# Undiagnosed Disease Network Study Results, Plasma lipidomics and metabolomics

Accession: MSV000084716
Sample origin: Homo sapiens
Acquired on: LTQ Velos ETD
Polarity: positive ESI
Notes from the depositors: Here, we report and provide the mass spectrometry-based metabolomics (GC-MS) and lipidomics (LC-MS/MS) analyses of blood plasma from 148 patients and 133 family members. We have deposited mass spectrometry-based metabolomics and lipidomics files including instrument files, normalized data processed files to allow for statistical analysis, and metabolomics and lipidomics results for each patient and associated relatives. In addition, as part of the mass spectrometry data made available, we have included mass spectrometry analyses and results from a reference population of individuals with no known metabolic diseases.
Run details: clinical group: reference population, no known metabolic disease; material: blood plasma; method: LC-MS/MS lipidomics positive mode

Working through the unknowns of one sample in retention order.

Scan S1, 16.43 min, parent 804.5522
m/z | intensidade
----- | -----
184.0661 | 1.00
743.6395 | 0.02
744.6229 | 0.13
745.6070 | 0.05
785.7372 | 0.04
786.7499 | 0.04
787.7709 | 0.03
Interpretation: Tentative composition C46H79NO8P+. A better scan would help confirm this.

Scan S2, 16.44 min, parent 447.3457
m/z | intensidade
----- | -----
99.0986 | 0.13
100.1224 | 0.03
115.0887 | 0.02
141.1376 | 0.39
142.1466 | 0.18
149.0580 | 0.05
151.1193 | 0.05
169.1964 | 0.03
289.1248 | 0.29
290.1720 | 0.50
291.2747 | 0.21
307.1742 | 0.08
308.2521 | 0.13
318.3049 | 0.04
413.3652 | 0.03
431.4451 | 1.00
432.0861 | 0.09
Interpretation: Tentative composition C28H47O4+. A better scan would help confirm this. Much of the strong signal is not assigned to this ion.

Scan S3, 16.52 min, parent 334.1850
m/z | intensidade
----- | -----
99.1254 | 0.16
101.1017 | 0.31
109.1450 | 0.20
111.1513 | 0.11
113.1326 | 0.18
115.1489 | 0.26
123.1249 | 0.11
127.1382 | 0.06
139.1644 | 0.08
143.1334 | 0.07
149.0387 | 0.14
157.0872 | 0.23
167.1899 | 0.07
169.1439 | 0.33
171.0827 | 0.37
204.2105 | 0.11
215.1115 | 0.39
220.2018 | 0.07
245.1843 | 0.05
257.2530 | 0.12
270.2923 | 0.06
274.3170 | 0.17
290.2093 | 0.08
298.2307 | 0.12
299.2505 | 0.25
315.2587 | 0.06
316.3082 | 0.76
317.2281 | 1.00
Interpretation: Small ions: 169.1439 C8H17N4+, 113.1326 C8H17+. No confident formula. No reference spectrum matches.

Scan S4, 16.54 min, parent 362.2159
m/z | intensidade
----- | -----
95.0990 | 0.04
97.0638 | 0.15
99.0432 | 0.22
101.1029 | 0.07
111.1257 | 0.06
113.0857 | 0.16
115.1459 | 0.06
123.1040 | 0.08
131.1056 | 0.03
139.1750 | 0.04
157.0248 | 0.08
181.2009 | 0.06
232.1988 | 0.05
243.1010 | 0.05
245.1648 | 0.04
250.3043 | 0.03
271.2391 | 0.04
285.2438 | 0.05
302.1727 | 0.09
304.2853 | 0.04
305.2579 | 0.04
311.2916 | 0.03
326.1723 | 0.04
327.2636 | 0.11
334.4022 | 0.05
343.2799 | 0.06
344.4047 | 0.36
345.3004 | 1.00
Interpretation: Composition C17H32NO7+; not identified further. A better scan would help confirm this.

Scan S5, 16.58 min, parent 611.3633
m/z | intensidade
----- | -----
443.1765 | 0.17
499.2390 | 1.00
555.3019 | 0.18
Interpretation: Tentative composition C40H52O3P+. Class: Benzene and substituted derivatives.
Fragment ions: 443.1765 = C28H28O3P+; 499.2390 = C32H36O3P+; 555.3019 = C36H44O3P+ loss of C4H8
Structure candidates for C40H51O3P [M+H]+, most likely first: CC(C)(C)c1ccc(OP(Oc2ccc(-c3ccccc3)cc2)Oc2ccc(C(C)(C)C)cc2C(C)(C)C)c(C(C)(C)C)c1 (in silico) 0.10; other 0.90

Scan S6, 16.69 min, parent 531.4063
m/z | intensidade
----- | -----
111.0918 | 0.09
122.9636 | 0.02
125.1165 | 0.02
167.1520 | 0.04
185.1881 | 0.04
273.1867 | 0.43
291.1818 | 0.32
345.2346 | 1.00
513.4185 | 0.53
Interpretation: Tentative composition C30H59O5S+. A better scan would help confirm this. Much of the strong signal is not assigned to this ion.

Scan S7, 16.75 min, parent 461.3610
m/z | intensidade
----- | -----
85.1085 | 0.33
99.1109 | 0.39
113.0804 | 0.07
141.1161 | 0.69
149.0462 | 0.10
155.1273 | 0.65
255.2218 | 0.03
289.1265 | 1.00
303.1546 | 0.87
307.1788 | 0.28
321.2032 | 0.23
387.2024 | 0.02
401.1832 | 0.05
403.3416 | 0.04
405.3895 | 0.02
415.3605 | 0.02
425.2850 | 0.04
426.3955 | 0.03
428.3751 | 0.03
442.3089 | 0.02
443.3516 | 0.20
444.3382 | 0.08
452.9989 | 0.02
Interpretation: Tentative composition C29H49O4+. A better scan would help confirm this. Much of the strong signal is not assigned to this ion.

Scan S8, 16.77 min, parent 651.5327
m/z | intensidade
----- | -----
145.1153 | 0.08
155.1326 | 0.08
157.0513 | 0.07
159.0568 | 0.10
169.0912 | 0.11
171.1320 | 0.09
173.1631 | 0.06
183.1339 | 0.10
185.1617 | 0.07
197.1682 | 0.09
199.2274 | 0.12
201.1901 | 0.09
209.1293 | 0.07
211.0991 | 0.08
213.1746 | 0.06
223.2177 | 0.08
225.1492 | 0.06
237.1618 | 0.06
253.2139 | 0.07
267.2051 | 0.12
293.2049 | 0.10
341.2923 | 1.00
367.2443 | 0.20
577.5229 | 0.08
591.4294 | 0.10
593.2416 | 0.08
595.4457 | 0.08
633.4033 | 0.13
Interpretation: Composition C43H71O4+; not identified further. A better scan would help confirm this.

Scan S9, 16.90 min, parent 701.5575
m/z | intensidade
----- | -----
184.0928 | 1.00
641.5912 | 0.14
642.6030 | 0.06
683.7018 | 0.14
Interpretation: Tentative composition C39H78N2O6P+. A better scan would help confirm this.

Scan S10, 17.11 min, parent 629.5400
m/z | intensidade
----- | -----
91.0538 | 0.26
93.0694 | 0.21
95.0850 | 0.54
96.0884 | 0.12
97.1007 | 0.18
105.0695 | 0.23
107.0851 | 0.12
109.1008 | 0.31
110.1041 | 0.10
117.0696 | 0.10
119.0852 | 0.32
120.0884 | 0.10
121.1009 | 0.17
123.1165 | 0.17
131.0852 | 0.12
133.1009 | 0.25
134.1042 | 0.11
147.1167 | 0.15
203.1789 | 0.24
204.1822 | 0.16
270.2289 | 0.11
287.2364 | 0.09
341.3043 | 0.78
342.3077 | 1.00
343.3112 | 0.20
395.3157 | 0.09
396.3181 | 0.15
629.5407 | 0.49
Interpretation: Tentative composition C41H71O4+. The selected precursor is its M+2 isotope peak.

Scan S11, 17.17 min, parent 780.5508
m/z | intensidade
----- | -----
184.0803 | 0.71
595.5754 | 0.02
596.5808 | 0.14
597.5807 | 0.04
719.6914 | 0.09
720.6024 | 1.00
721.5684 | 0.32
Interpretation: Tentative composition C44H79NO8P+.

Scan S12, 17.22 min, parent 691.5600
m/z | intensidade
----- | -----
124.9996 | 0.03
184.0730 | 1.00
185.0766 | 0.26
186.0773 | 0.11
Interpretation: Reads as inorganic or metal-containing ion. A better scan would help confirm this.

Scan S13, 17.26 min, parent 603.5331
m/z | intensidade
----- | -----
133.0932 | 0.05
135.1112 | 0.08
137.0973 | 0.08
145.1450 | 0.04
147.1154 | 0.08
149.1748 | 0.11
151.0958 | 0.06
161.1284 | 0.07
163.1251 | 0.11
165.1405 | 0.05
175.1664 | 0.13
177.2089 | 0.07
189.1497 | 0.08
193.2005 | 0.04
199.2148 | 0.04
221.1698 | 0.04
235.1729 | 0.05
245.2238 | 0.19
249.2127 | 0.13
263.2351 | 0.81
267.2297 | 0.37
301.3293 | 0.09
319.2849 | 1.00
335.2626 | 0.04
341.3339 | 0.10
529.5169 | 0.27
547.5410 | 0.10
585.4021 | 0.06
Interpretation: Composition C39H71O4+; not identified further.

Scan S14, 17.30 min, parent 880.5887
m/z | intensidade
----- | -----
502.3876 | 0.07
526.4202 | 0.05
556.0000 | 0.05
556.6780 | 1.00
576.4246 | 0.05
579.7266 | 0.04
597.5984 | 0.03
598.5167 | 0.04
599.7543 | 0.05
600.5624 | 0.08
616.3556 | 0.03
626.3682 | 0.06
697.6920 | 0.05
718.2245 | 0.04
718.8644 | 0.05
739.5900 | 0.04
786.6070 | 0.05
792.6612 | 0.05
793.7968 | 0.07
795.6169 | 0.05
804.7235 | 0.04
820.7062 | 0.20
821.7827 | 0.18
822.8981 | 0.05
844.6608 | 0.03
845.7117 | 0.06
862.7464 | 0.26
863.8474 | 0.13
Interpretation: Tentative composition C45H87NO13P+. Much of the strong signal is not assigned to this ion.

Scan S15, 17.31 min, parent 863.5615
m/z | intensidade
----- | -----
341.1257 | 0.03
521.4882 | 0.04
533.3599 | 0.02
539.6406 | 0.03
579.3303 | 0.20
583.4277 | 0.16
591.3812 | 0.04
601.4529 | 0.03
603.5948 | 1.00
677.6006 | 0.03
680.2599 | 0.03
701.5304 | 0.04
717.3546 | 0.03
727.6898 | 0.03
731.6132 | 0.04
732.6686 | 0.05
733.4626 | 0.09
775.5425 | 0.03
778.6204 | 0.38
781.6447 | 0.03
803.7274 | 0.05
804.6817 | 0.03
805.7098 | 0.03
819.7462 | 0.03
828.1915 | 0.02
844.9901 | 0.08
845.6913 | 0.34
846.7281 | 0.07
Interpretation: Tentative composition C45H84O13P+. A better scan would help confirm this.

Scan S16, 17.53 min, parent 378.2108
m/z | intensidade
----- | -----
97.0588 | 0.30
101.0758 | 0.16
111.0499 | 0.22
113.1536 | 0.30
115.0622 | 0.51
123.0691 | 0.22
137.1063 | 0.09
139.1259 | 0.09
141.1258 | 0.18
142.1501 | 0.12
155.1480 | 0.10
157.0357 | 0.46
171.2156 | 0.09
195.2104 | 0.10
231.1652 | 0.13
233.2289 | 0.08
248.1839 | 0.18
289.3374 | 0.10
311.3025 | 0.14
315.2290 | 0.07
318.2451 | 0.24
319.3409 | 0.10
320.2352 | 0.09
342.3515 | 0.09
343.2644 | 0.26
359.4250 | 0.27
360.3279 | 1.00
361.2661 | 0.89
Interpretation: Tentative composition C17H32NO8+. A better scan would help confirm this.

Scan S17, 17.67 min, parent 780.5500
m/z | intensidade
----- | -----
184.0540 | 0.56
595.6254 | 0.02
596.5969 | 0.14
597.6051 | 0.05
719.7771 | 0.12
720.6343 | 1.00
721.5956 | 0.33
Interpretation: Tentative composition C44H79NO8P+. Much of the strong signal is not assigned to this ion.

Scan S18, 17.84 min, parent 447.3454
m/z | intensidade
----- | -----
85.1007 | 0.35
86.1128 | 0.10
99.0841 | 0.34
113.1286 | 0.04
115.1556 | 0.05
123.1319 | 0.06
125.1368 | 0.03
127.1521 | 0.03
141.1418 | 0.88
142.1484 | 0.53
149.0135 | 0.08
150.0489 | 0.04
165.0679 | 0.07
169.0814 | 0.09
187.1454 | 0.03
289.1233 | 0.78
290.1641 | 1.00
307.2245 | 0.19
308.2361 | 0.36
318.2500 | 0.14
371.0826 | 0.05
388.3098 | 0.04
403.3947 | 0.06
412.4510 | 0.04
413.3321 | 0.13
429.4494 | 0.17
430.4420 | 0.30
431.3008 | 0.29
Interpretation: Tentative composition C28H47O4+. Much of the strong signal is not assigned to this ion.

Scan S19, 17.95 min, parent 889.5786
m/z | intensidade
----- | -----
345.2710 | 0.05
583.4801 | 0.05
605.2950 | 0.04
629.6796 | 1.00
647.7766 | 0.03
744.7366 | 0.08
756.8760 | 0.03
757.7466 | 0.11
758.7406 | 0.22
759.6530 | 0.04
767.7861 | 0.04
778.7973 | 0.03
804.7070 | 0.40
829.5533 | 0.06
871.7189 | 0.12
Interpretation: Tentative composition C47H86O13P+. A better scan would help confirm this. Much of the strong signal is not assigned to this ion.
